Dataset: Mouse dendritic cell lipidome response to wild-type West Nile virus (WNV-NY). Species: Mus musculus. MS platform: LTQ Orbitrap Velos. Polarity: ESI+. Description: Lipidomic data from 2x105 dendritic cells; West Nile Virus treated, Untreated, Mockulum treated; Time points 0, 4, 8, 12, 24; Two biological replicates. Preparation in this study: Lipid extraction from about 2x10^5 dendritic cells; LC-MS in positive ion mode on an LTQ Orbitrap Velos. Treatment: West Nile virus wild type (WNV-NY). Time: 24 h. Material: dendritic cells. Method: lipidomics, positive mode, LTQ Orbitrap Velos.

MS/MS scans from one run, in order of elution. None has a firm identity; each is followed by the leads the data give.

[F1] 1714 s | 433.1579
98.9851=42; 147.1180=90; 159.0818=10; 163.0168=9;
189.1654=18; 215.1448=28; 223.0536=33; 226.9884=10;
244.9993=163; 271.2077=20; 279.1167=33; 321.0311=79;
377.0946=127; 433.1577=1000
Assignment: Precursor loses C4H8 to 377.0946. Small ions: 147.1180 C11H15+. Formula candidates: C24H27NaO4P+ 0.11.

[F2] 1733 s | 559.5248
280.2660=81 <C18H34NO+>; 281.8491=67; 325.0306=74; 399.3683=68;
416.3916=297 <C28H50NO+>; 430.4081=87 <C29H52NO+>; 460.9927=72; 507.4565=79;
524.4869=204 <C36H62NO+ loss of H2O + NH3>; 525.1677=218; 525.4723=365; 542.4974=1000 <C36H64NO2+ loss of NH3>;
544.1154=68; 559.5245=306 <C36H67N2O2+ precursor>
Assignment: Ion formula probably C36H67N2O2+. Estimated probability 0.88.

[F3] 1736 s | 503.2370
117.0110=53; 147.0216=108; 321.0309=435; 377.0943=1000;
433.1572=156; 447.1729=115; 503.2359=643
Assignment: Precursor loses C4H8 to 447.1729. Formula candidates: C24H41O7P2+ 0.74. If right, neutral C24H40O7P2, [M+H]+. Under C24H41O7P2+: peaks explained: 447.1729 C20H33O7P2+, 433.1572 C19H31O7P2+, 377.0943 C15H23O7P2+, 321.0309 C11H15O7P2+, 147.0216 C5H8O3P+.

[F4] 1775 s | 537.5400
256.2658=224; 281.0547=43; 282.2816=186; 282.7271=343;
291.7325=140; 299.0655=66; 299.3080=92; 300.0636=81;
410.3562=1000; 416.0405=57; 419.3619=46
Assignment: Composition C34H69N2O2+; not identified further. Some main peaks are unassigned, so the spectrum may be mixed.

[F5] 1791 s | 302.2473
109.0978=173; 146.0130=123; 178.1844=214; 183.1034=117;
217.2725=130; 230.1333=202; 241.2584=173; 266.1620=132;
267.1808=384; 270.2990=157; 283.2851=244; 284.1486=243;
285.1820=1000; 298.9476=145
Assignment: Composition C18H33NNaO+; not identified further. This ion alone may not settle the call.

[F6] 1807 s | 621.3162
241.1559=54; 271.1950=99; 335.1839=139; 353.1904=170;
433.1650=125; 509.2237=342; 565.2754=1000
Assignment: Composition C33H51O7P2+; not identified further. This scan alone may not settle the call.

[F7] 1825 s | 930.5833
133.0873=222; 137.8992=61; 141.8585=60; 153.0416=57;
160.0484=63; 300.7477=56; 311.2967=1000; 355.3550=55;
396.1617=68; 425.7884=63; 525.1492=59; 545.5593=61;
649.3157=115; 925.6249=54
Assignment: Small ions: 133.0873 C6H13O3+. Often a marker: 133.0873 (polyethylene glycol unit); isomers are possible.

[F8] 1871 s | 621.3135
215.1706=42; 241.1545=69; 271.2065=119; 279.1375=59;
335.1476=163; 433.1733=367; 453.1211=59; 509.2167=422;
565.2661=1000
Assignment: Composition C33H51O7P2+; not identified further. This scan alone may not settle the call.

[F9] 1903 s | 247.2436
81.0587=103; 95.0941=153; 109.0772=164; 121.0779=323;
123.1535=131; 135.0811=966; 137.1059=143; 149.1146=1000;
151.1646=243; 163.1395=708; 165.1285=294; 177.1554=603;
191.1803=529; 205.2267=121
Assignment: Composition C18H31+; not identified further. This scan alone may not settle the call. Some main peaks are unassigned, so the spectrum may be mixed.

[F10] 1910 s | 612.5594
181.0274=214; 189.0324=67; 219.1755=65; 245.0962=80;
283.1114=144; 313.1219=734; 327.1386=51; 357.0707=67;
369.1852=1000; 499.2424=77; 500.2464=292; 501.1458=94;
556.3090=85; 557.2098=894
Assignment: Ion formula probably C37H74NO5+. This scan alone may not settle the call. Some main peaks are unassigned, so the spectrum may be mixed.

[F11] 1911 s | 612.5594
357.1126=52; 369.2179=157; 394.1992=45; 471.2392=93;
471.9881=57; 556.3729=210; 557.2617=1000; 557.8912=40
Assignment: Ion formula probably C37H74NO5+. This scan alone may not settle the call. Some main peaks are unassigned, so the spectrum may be mixed.

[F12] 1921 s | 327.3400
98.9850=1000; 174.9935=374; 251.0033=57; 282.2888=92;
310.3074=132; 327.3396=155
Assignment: Ion formula probably C20H43N2O+. This scan alone may not settle the call.

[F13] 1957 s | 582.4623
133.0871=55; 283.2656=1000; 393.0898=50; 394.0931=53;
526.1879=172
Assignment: Small ions: 133.0871 C6H13O3+. Formula candidates: C30H64NO9+ 0.26.

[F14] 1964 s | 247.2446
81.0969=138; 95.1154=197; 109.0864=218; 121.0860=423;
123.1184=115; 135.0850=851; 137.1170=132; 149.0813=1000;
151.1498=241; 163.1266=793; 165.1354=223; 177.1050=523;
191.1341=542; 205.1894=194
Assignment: Composition C18H31+; not identified further. This scan alone may not settle the call. Some main peaks are unassigned, so the spectrum may be mixed.

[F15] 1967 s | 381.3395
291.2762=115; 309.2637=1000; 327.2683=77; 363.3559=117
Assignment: Composition C24H45O3+; not identified further. This scan alone may not settle the call. Some main peaks are unassigned, so the spectrum may be mixed.
